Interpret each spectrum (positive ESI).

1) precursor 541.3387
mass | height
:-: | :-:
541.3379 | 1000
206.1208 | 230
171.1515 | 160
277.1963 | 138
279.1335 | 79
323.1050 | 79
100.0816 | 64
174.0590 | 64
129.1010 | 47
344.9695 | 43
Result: Best ion formula, uncertain: C30H45N4O5+. This scan alone may not settle the call. Retention time: 2.7 min.

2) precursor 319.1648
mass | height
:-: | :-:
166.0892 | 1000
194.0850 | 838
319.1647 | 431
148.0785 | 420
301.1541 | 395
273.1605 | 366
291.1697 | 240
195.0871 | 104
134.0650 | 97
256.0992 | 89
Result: Best ion formula, uncertain: C17H23N2O4+. This scan alone may not settle the call. Much of the strong signal is not assigned to this ion. Retention time: 3.3 min.

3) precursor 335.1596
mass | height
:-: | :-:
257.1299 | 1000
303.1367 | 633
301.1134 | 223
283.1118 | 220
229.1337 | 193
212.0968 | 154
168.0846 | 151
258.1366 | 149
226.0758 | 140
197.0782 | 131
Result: Best ion formula, uncertain: C17H23N2O5+. This scan alone may not settle the call. Retention time: 3.3 min.

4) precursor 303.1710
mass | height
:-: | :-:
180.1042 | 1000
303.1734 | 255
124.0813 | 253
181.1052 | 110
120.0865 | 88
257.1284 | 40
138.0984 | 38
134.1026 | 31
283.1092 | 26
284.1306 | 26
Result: The ion is C17H23N2O3+. This scan alone may not settle the call. Much of the strong signal is not assigned to this ion. Retention time: 3.3 min.

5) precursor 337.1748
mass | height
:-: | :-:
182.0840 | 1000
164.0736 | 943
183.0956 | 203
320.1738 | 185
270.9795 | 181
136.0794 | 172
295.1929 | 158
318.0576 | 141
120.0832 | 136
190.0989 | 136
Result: Best ion formula, uncertain: C17H25N2O5+. This scan alone may not settle the call. Retention time: 2.9 min.

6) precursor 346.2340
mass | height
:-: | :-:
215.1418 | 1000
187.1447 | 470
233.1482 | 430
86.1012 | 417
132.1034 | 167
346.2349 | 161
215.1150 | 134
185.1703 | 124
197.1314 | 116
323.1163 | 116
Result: Best ion formula, uncertain: C16H32N3O5+. Confidence 0.58. Retention time: 2.6 min.
Peak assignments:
346.2349: C16H32N3O5+ (precursor)
233.1482: C10H21N2O4+
197.1314: C15H17+
187.1447: C9H19N2O2+
Candidates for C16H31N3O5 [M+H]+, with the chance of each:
Ile-Thr-Ile, CCC(C)C(N)C(=O)NC(C(=O)NC(C(=O)O)C(C)CC)C(C)O (0.09)
Thr-Leu-Ile, CCC(C)C(NC(=O)C(CC(C)C)NC(=O)C(N)C(C)O)C(=O)O (0.06)
Leu-Thr-Leu, CC(C)CC(N)C(=O)NC(C(=O)NC(CC(C)C)C(=O)O)C(C)O (0.06)
Ile-Thr-Leu, CCC(C)C(N)C(=O)NC(C(=O)NC(CC(C)C)C(=O)O)C(C)O (0.06)
Thr-Ile-Leu, CCC(C)C(NC(=O)C(N)C(C)O)C(=O)NC(CC(C)C)C(=O)O (0.05)
other (0.68)

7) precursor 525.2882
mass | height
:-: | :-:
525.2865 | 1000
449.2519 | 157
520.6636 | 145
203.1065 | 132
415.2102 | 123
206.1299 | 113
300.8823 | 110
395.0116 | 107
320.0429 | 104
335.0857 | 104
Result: Best ion formula, uncertain: C22H46NaO12+. This ion alone may not settle the call. Retention time: 2.7 min.

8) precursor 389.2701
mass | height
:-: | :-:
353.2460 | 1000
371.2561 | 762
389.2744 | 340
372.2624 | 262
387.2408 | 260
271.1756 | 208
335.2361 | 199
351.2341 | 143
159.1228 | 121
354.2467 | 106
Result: Likely formula C24H36O4 ([M+H]+, ion C24H37O4+). Confidence 0.88. Retention time: 3.6 min.
Peak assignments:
371.2561: C24H35O3+ (H2O lost)
353.2460: C24H33O2+ (2 H2O lost)
335.2361: C24H31O+ (3 H2O lost)
Candidates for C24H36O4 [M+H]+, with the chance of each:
3,12-Diketocholanic acid, CC(CCC(=O)O)C1CCC2C3CCC4CC(=O)CCC4(C)C3CC(=O)C12C (0.33)
3beta-Hydroxy-11-oxo-5beta-chol-8-en-24-oic Acid, CC(CCC(=O)O)C1CCC2C3=C(C(=O)CC21C)C1(C)CCC(O)CC1CC3 (0.04)
other (0.63)

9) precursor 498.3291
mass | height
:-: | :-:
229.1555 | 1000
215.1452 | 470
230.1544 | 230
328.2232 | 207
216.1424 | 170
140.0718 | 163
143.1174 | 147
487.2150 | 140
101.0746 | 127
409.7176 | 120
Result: Best ion formula, uncertain: C24H44N5O6+. Confidence 0.57. Retention time: 2.8 min.
Peak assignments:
328.2232: C16H30N3O4+
230.1544: C15H20NO+
229.1555: C11H21N2O3+
143.1174: C7H15N2O+
140.0718: C7H10NO2+

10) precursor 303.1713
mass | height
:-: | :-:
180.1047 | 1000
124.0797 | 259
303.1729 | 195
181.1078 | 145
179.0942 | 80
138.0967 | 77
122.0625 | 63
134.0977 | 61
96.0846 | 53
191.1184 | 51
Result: Best ion formula, uncertain: C17H23N2O3+. This scan alone may not settle the call. Much of the strong signal is not assigned to this ion. Retention time: 2.7 min.

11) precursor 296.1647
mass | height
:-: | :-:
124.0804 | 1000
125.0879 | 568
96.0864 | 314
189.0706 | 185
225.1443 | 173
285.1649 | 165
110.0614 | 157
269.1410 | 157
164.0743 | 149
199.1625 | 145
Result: Best ion formula, uncertain: C19H22NO2+. Much of the strong signal is not assigned to this ion. Retention time: 3.6 min.

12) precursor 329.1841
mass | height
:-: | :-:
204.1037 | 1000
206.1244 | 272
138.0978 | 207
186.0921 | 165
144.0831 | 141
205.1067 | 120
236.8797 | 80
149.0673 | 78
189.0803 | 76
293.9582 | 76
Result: Best ion formula, uncertain: C19H25N2O3+. This scan alone may not settle the call. Retention time: 3.6 min.

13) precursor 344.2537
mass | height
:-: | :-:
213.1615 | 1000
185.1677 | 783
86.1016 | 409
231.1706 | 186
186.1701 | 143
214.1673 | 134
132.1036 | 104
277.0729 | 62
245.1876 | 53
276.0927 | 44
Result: Best ion formula, uncertain: C17H34N3O4+. This scan alone may not settle the call. Retention time: 2.8 min.

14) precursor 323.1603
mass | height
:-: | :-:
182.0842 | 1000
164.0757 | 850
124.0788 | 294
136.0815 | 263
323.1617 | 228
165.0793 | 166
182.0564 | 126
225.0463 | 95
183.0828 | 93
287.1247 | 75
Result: Best ion formula, uncertain: C16H23N2O5+. This scan alone may not settle the call. Much of the strong signal is not assigned to this ion. Retention time: 2.6 min.

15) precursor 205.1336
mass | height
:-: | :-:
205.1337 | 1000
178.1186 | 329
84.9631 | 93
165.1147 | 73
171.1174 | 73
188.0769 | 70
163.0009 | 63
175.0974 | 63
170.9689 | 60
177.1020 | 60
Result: Best ion formula, uncertain: C12H17N2O+. This scan alone may not settle the call. Retention time: 3.0 min.

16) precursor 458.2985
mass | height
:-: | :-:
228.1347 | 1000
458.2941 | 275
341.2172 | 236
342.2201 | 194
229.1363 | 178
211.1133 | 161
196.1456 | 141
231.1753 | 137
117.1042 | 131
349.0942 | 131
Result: Best ion formula, uncertain: C21H40N5O6+. Confidence 0.59. Retention time: 2.6 min.
Peak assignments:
458.2941: C21H40N5O6+ (precursor)
342.2201: C20H28N3O2+
341.2172: C16H29N4O4+
231.1753: C16H23O+
228.1347: C10H18N3O3+
211.1133: C15H15O+
196.1456: C10H18N3O+

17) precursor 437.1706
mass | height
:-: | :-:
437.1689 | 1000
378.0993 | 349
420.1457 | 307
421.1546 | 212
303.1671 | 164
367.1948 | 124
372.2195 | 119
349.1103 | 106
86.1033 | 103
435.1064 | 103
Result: Best ion formula, uncertain: C24H25N2O6+. This scan alone may not settle the call. Retention time: 3.2 min.

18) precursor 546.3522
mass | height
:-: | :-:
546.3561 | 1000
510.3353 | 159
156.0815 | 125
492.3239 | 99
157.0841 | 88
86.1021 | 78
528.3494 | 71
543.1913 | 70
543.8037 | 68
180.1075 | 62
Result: Best ion formula, uncertain: C30H48N3O6+. This scan alone may not settle the call. Retention time: 3.7 min.

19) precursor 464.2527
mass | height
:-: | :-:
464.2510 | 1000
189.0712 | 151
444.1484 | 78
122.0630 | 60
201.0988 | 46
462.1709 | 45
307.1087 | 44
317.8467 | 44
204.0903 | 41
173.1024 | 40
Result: Best ion formula, uncertain: C25H35N3NaO4+. This ion alone may not settle the call. Retention time: 2.6 min.

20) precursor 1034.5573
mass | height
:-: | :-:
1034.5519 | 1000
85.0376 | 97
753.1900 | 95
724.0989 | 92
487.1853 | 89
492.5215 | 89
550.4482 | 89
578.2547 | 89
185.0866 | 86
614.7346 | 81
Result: Best ion formula, uncertain: C50H84NO21+. This scan alone may not settle the call. Retention time: 3.5 min.

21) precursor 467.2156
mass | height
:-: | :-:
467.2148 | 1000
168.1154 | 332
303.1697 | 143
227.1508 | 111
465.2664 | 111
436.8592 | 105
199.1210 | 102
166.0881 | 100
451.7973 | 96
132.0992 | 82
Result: Best ion formula, uncertain: C24H32N2NaO6+. This ion alone may not settle the call. Retention time: 3.1 min.

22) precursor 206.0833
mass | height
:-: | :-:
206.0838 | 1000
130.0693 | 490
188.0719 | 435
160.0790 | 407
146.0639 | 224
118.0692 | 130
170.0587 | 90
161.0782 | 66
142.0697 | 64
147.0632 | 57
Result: Losses from the precursor: H2O to 188.0719. Formula: undetermined. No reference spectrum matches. Retention time: 2.5 min.

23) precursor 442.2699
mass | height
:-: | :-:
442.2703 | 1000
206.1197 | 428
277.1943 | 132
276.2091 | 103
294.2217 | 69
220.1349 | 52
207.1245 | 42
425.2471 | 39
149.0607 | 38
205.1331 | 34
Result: Likely formula C25H35N3O4 ([M+H]+, ion C25H36N3O4+). Retention time: 2.5 min.

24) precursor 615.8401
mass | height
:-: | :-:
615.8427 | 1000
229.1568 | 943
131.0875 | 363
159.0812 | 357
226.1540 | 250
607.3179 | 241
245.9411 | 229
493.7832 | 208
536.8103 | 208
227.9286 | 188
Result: Reads as inorganic or metal-containing ion. This scan alone may not settle the call. Confidence 0.60. Retention time: 3.0 min.

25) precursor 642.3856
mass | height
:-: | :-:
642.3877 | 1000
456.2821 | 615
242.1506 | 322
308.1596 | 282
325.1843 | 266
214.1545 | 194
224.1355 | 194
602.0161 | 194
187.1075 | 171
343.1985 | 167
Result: Likely formula C29H51N7O9 ([M+H]+, ion C29H52N7O9+). This scan alone may not settle the call. Confidence 0.85. Retention time: 2.8 min.
Peak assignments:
642.3877: C29H52N7O9+ (precursor)
456.2821: C21H38N5O6+
242.1506: C11H20N3O3+
224.1355: C6H18N5O4+
214.1545: C10H20N3O2+
187.1075: C8H15N2O3+

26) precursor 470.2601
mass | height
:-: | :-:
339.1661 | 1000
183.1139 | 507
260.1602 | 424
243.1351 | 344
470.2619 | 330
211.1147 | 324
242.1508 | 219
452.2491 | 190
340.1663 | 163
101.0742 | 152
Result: Best ion formula, uncertain: C21H36N5O7+. Confidence 0.82. Retention time: 2.8 min.
Peak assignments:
470.2619: C21H36N5O7+ (precursor)
452.2491: C21H34N5O6+ (H2O lost)
340.1663: C19H22N3O3+
339.1661: C15H23N4O5+
260.1602: C11H22N3O4+
243.1351: C11H19N2O4+
242.1508: C11H20N3O3+
183.1139: C9H15N2O2+

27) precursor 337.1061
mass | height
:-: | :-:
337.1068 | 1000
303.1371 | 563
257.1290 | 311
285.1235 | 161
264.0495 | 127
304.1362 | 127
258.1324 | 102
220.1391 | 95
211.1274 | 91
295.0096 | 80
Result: Best ion formula, uncertain: C18H18NaO5+. This ion alone may not settle the call. Retention time: 3.3 min.

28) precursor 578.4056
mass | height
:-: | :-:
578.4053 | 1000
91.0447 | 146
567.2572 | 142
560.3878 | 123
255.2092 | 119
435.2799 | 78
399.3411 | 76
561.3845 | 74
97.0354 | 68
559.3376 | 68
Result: Best ion formula, uncertain: C33H56NO7+. This scan alone may not settle the call. Retention time: 3.5 min.

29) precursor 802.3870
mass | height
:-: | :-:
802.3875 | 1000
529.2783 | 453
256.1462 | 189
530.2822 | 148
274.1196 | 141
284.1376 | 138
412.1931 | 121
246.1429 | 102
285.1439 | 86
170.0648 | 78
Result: Likely formula C40H51N9O9 ([M+H]+, ion C40H52N9O9+). Class: Carboxylic acids and derivatives. Confidence 0.87. Retention time: 3.5 min.
Peak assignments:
802.3875: C40H52N9O9+ (precursor)
274.1196: C14H16N3O3+
Candidates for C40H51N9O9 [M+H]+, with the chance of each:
CC(C)C(NC(=O)C(CCC(N)=O)NC(=O)C(Cc1c[nH]c2ccccc12)NC(=O)C1CCCN1C(=O)C(Cc1c[nH]c2ccccc12)NC(=O)C(N)CO)C(=O)O (in silico) (0.18)
other (0.82)

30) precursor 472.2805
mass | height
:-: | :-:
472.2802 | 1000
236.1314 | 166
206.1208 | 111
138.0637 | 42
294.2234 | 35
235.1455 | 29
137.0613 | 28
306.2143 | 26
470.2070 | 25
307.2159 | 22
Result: Likely formula C26H37N3O5 ([M+H]+, ion C26H38N3O5+). Class: Phenols. This scan alone may not settle the call. Confidence 0.86. Retention time: 2.7 min.
Peak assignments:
472.2802: C26H38N3O5+ (precursor)
307.2159: C21H27N2+
294.2234: C21H28N+
235.1455: C13H19N2O2+

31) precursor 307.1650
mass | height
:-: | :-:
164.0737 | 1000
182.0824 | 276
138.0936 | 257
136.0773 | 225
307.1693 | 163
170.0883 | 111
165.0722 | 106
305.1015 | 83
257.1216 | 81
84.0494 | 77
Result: Best ion formula, uncertain: C16H23N2O4+. Much of the strong signal is not assigned to this ion. Retention time: 2.8 min.

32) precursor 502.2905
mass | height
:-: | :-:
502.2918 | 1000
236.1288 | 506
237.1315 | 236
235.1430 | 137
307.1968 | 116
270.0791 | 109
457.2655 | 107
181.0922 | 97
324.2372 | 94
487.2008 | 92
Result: Best ion formula, uncertain: C27H40N3O6+. This scan alone may not settle the call. Confidence 0.79. Retention time: 2.7 min.
Peak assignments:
502.2918: C27H40N3O6+ (precursor)
324.2372: C15H34NO6+
236.1288: C13H18NO3+
235.1430: C13H19N2O2+

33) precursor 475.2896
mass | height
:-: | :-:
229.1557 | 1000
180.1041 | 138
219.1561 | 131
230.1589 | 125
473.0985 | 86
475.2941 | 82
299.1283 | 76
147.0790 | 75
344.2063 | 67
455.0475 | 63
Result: Best ion formula, uncertain: C25H39N4O5+. This scan alone may not settle the call. Confidence 0.77. Retention time: 3.1 min.
Peak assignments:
475.2941: C25H39N4O5+ (precursor)
299.1283: C18H19O4+
229.1557: C11H21N2O3+

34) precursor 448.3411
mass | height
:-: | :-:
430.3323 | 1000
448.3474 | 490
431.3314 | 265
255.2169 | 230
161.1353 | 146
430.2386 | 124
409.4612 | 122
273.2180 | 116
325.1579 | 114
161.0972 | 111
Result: Best ion formula, uncertain: C27H46NO4+. Class: Steroids and steroid derivatives. Confidence 0.84. Retention time: 3.7 min.
Peak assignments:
448.3474: C27H46NO4+ (precursor)
430.3323: C27H44NO3+ (H2O lost)
161.0972: C11H13O+

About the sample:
Organism: Homo sapiens
MS platform: impact
Clinical group: healthy
Time: day 18
Method: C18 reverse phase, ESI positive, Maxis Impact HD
Material: feces
Extract: ethanol-water (9:1)
Data set: Malawi Legume Study
